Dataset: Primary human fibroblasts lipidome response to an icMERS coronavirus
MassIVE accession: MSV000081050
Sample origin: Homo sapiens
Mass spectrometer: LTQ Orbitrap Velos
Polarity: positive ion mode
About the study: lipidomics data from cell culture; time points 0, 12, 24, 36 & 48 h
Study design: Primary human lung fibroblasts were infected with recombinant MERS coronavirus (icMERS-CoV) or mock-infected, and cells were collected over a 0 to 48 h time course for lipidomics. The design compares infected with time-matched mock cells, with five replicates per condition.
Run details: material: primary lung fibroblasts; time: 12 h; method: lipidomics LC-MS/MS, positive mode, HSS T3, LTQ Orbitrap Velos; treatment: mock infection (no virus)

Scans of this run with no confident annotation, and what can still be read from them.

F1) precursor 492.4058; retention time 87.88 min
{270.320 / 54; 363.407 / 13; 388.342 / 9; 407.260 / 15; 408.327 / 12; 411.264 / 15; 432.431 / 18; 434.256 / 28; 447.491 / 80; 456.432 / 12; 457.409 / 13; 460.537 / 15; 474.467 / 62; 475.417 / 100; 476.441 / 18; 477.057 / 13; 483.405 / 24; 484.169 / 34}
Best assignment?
Tentative composition C30H54NO4+. Some main peaks are unassigned, so the spectrum may be mixed.

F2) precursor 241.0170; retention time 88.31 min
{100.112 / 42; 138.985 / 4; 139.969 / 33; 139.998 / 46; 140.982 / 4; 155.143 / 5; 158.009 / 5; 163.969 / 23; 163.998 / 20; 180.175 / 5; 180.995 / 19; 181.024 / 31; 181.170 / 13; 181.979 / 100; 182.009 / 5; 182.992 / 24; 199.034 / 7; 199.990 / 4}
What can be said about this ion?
Probably not a sample metabolite as such: calcium adduct ion, CaC4H13N2O5S+.

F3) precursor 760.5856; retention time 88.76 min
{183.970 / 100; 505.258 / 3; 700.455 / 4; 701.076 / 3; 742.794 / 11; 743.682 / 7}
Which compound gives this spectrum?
Ion formula C42H83NO8P+; adduct and structure open. A better scan would help confirm this. Some main peaks are unassigned, so the spectrum may be mixed.

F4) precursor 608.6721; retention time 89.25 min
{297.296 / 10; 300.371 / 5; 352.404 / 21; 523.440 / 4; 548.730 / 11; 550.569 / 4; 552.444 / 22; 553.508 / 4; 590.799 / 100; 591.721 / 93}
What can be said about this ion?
Reads as inorganic or metal-containing ion.

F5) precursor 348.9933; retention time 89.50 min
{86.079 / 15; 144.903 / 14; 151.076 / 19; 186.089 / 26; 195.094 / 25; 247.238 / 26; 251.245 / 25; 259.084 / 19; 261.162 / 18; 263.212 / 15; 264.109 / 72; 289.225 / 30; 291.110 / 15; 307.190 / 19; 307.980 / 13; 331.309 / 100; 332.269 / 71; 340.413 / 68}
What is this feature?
Unknown.

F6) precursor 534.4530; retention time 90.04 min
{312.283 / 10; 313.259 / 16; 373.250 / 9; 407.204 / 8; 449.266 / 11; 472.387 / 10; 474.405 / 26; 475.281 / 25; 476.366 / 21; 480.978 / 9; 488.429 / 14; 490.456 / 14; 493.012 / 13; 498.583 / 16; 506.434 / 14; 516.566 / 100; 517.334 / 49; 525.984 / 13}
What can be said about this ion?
Tentative composition C33H60NO4+.

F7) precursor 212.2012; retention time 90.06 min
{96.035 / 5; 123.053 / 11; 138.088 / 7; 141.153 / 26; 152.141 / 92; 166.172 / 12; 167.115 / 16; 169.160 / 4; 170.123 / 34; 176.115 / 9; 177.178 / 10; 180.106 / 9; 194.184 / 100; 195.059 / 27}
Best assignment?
Tentative composition C13H26NO+. Some main peaks are unassigned, so the spectrum may be mixed.

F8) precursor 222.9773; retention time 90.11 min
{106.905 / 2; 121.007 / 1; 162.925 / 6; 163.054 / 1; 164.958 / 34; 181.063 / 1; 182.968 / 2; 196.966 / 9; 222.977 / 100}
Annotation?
Reads as inorganic or metal-containing ion.

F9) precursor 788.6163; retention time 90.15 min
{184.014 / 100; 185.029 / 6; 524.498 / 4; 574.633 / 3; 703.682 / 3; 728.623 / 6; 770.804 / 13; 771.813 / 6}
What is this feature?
Tentative composition C44H87NO8P+.
